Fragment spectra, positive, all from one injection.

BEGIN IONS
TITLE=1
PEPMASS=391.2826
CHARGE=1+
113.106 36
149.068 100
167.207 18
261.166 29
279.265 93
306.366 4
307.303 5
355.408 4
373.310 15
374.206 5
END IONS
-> Tentative composition C24H39O4+. A better scan would help confirm this. Some main peaks are unassigned, so the spectrum may be mixed. It comes off at 0.1 min.

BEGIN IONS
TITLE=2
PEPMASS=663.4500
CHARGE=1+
434.918 2
439.203 11 C26H32O4P+
495.265 100 C30H40O4P+ (loss of C12H24)
551.328 74 C34H48O4P+ (loss of C8H16)
607.390 25 C38H56O4P+ (loss of C4H8)
663.454 5 precursor
END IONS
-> Likely Tris(2,4-di-tert-butylphenyl)phosphate, CC(C)(C)c1ccc(OP(=O)(Oc2ccc(C(C)(C)C)cc2C(C)(C)C)Oc2ccc(C(C)(C)C)cc2C(C)(C)C)c(C(C)(C)C)c1 (C42H63O4P, [M+H]+). It comes off at 0.1 min.
Chance of each structure for C42H63O4P [M+H]+: 0.80 Tris(2,4-di-tert-butylphenyl)phosphate, CC(C)(C)c1ccc(OP(=O)(Oc2ccc(C(C)(C)C)cc2C(C)(C)C)Oc2ccc(C(C)(C)C)cc2C(C)(C)C)c(C(C)(C)C)c1; 0.04 tris(3,5-ditert-butylphenyl) phosphate, CC(C)(C)c1cc(OP(=O)(Oc2cc(C(C)(C)C)cc(C(C)(C)C)c2)Oc2cc(C(C)(C)C)cc(C(C)(C)C)c2)cc(C(C)(C)C)c1; 0.16 not listed

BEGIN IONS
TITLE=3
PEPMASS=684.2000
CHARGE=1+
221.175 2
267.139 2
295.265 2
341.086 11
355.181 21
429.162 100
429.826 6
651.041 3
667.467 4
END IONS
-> Reads as siloxane background ion. A better scan would help confirm this. It comes off at 0.2 min.

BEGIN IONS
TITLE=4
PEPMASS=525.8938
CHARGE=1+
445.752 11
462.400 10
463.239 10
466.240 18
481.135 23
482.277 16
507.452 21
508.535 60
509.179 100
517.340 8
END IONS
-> Reads as inorganic or metal-containing ion. A better scan would help confirm this. It comes off at 0.2 min.

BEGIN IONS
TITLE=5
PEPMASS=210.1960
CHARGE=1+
98.096 8 C6H12N+ (loss of C6H12N2)
138.127 20 C9H16N+ (loss of C3H8N2)
150.092 8
153.138 100 C9H17N2+ (loss of C3H7N)
164.106 7
164.957 16
192.101 12
192.148 7
193.170 8 C12H21N2+ (loss of NH3)
210.197 24 precursor
END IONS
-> C12H24N3+; most likely C12H23N3 as [M+H]+. No structure assigned. A better scan would help confirm this. It comes off at 0.2 min.

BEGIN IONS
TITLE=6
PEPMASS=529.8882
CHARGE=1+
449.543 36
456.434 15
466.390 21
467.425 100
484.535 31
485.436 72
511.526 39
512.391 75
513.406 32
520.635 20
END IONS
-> Reads as inorganic or metal-containing ion. A better scan would help confirm this. It comes off at 0.3 min.

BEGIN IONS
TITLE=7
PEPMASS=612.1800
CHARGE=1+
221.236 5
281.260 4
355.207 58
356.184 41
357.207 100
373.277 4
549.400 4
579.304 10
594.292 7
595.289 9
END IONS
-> Reads as siloxane background ion. A better scan would help confirm this. It comes off at 0.3 min.

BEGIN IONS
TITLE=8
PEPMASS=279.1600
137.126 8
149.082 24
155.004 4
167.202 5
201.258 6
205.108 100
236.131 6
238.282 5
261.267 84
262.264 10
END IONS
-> Tentative composition C16H23O4+. A better scan would help confirm this. Some main peaks are unassigned, so the spectrum may be mixed. It comes off at 0.3 min.

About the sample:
Source: Homo sapiens
MS platform: LTQ Orbitrap Velos
Treatment: mock infection
Method: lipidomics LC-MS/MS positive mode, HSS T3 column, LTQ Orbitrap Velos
Time: 12 h
Material: primary human airway epithelial cells
Dataset: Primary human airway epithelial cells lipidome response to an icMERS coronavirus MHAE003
